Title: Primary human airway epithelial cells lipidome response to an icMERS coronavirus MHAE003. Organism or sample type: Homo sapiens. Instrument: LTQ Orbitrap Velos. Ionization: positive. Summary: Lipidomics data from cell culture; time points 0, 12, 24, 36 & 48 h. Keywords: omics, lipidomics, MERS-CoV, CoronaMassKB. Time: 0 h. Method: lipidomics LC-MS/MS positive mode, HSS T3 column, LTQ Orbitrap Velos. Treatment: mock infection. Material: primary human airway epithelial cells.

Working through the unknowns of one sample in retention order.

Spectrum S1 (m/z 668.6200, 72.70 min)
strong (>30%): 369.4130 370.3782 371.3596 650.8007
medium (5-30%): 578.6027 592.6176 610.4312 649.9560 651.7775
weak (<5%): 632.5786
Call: Best ion formula, uncertain: C41H82NO5+. A better scan would help confirm this.

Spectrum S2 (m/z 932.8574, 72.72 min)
strong (>30%): 577.6116 605.6635 631.6880 633.6774 659.7041 [C46H91O+] 915.8901
medium (5-30%): 549.5709 603.6451 [C42H83O+] 608.6896 687.7509
Call: The ion is C59H114NO6+. Likely class: Glycerolipids. A better scan would help confirm this. Confidence 0.98.

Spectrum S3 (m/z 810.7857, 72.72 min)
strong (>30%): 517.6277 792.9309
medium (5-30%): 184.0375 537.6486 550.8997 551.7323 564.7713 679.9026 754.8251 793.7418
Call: Best ion formula, uncertain: C51H104NO5+. A better scan would help confirm this.

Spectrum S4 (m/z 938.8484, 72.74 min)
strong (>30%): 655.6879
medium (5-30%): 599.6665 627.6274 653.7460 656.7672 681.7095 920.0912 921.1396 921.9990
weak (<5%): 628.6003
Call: Best ion formula, uncertain: C61H112NO5+. A better scan would help confirm this.

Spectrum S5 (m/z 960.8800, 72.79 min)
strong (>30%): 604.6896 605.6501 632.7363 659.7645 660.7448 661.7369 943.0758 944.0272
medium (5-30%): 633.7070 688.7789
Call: Best ion formula, uncertain: C61H116NO6+. The selected precursor is its M+2 isotope peak.

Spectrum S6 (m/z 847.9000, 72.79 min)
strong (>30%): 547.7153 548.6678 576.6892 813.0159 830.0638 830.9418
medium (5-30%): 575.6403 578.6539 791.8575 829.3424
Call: Best ion formula, uncertain: C57H116NO2+. The selected precursor is its M+1 isotope peak.

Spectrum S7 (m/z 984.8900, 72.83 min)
strong (>30%): 603.6672 685.7406 968.0372
medium (5-30%): 601.6725 629.6940 [C45H89+] 631.6976 657.7172 659.7645 687.7532 967.1450
Call: Best ion formula, uncertain: C63H118NO6+. Confidence 0.83.

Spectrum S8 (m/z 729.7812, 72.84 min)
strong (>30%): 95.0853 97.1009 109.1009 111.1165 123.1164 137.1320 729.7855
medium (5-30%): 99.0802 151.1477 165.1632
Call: Ranked ion formulas (unconfirmed): C51H101O+ 0.63. Top candidate: [M+H]+ of C51H100O. If C51H101O+: assigned ions: 165.1632 C12H21+, 151.1477 C11H19+, 137.1320 C10H17+, 123.1164 C9H15+, 111.1165 C8H15+, 109.1009 C8H13+, 99.0802 C6H11O+, 97.1009 C7H13+, 95.0853 C7H11+.
